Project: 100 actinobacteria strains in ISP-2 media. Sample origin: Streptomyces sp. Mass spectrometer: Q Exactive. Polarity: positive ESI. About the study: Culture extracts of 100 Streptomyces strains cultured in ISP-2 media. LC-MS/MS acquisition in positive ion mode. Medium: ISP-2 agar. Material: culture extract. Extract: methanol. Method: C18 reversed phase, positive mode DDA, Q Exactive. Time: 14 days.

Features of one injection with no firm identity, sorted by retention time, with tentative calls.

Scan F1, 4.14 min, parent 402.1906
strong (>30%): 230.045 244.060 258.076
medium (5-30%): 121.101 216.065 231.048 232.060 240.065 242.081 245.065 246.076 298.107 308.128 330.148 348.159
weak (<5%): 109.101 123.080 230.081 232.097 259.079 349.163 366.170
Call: C22H28NO6+; most likely C22H27NO6 as [M+H]+. No structure assigned.
Assigned peaks: 366.170 C22H24NO4+ | 348.159 C22H22NO3+ | 330.148 C22H20NO2+ | 308.128 C19H18NO3+ | 298.107 C17H16NO4+ | 258.076 C14H12NO4+ | 246.076 C13H12NO4+ | 244.060 C13H10NO4+ | 242.081 C14H12NO3+ | 240.065 C14H10NO3+ | 232.060 C12H10NO4+ | 230.081 C13H12NO3+ | 230.045 C12H8NO4+ | 216.065 C12H10NO3+ | 121.101 C9H13+

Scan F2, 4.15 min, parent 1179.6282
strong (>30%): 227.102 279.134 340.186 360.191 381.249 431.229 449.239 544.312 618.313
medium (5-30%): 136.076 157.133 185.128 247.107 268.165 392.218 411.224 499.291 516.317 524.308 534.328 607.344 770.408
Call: Low-mass fragments fit 157.133 C8H17N2O+, 136.076 C8H10NO+. Formula: undetermined. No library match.

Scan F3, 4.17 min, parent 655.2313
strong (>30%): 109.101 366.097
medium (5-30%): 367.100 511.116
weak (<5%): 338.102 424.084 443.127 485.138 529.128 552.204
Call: C31H40N2NaO10S+; most likely C31H40N2O10S as [M+Na]+. No structure assigned. This ion alone may not settle the call.
Assigned peaks: 109.101 C8H13+

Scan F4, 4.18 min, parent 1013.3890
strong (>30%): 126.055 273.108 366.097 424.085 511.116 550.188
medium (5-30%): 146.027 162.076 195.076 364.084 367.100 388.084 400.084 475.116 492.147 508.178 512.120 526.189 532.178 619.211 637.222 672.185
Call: Low-mass fragments fit 162.076 C6H12NO4+, 126.055 C6H8NO2+. Formula: undetermined. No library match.

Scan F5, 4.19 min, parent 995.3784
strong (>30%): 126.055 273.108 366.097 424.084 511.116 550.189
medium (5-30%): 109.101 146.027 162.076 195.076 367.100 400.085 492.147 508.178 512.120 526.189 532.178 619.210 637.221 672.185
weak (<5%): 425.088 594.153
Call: Low-mass fragments fit 162.076 C6H12NO4+, 126.055 C6H8NO2+, 109.101 C8H13+. Formula: undetermined. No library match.

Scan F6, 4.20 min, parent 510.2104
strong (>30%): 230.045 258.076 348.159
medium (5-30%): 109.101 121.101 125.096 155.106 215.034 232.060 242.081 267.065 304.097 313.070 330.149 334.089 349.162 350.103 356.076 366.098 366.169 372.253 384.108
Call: Tentatively Hygrocin D, CCC1C=CC(O)C(C)OC(=O)C(C)=CC2C(=O)NC3=CC(=O)c4c(cc(C)c(O)c4C(=O)CC1)C32O or a related isomer (C28H31NO8, [M+H]+). A better scan would help confirm this.
Chance of each structure for C28H31NO8 [M+H]+: Hygrocin D, CCC1C=CC(O)C(C)OC(=O)C(C)=CC2C(=O)NC3=CC(=O)c4c(cc(C)c(O)c4C(=O)CC1)C32O, p=32% | Hygrocin A, CCC1C=CC(O)C(C)OC(=O)C(C)=CCC(=O)NC2=CC(=O)c3c(cc(C)c(O)c3C(=O)CC1)C2=O, p=4% | Hygrocin F, CCC1C=CC(C(C)O)OC(=O)C(C)=CC2C(=O)NC3=CC(=O)c4c(cc(C)c(O)c4C(=O)CC1)C32O, p=4% | something else, p=60%
Assigned peaks: 384.108 C20H18NO7+ | 366.169 C22H24NO4+ | 366.098 C20H16NO6+ | 356.076 C18H14NO7+ | 350.103 C20H16NO5+ | 348.159 C22H22NO3+ | 330.149 C22H20NO2+ | 313.070 C17H13O6+ | 304.097 C19H14NO3+ | 267.065 C16H11O4+ | 258.076 C14H12NO4+ | 242.081 C14H12NO3+ | 232.060 C12H10NO4+ | 230.045 C12H8NO4+ | 215.034 C12H7O4+ | 155.106 C9H15O2+ | 125.096 C8H13O+ | 121.101 C9H13+ | 109.101 C8H13+

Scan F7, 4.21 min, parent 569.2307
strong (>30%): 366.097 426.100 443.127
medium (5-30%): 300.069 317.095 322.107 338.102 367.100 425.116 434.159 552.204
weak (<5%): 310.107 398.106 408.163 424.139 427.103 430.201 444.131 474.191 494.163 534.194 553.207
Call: Mass differences fit NH3 to 552.204. Formula candidates: C30H37N2O7S+, score 0.50. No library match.

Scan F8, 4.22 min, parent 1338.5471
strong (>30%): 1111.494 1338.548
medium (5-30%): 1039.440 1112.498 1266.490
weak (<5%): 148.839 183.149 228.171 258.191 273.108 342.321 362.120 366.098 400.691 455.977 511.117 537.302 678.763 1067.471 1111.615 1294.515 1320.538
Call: C62H81N11NaO21+; most likely C62H81N11O21 as [M+Na]+. No structure assigned. This ion alone may not settle the call.
Assigned peaks: 1338.548 precursor | 1320.538 C62H79N11NaO20+ | 1294.515 C61H77N9NaO21+ | 1266.490 C58H73N11NaO20+ | 228.171 C11H22N3O2+ | 183.149 C10H19N2O+

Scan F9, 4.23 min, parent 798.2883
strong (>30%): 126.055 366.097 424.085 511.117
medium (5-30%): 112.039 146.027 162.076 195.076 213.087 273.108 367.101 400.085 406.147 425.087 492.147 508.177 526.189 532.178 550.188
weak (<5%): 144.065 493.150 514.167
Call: Low-mass fragments fit 162.076 C6H12NO4+, 126.055 C6H8NO2+, 112.039 C5H6NO2+. Formula: undetermined. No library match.

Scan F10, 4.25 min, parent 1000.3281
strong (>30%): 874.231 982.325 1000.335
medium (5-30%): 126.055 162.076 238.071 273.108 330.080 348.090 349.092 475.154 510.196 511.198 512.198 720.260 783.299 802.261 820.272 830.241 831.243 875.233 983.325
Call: Low-mass fragments fit 162.076 C6H12NO4+, 126.055 C6H8NO2+. Formula: undetermined. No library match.

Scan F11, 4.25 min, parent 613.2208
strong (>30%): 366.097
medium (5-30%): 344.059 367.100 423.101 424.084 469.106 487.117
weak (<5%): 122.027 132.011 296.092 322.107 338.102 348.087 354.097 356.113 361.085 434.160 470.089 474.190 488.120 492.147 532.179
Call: Formula candidates: C31H37N2O9S+, score 0.44. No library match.

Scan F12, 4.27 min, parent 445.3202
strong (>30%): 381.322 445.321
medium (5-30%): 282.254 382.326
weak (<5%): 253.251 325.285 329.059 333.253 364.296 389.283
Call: Formula candidates: C22H45N4O3S+, score 0.08. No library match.

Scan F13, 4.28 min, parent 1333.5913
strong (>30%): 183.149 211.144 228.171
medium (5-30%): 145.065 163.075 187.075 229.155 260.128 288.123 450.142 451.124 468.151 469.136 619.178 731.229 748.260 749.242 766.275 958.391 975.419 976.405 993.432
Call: Best ion formula, uncertain: C62H85N12O21+. This ion alone may not settle the call.
Assigned peaks: 288.123 C16H18NO4+ | 260.128 C15H18NO3+ | 229.155 C11H21N2O3+ | 228.171 C11H22N3O2+ | 211.144 C11H19N2O2+ | 187.075 C12H11O2+ | 183.149 C10H19N2O+ | 163.075 C10H11O2+ | 145.065 C10H9O+

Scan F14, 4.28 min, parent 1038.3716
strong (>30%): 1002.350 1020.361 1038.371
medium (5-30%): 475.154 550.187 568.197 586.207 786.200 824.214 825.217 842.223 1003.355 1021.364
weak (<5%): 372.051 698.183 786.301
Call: Mass differences fit H2O to 1020.361, 2 H2O to 1002.350. Formula: undetermined. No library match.

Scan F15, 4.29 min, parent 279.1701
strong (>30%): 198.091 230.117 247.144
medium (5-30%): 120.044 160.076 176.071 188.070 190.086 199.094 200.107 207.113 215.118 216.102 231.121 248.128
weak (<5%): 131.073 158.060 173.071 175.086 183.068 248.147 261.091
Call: Best ion formula, uncertain: C15H23N2O3+.
Assigned peaks: 248.128 C14H18NO3+ | 247.144 C14H19N2O2+ | 230.117 C14H16NO2+ | 216.102 C13H14NO2+ | 215.118 C13H15N2O+ | 207.113 C11H15N2O2+ | 200.107 C13H14NO+ | 198.091 C13H12NO+ | 190.086 C11H12NO2+ | 176.071 C10H10NO2+ | 160.076 C10H10NO+ | 120.044 C7H6NO+
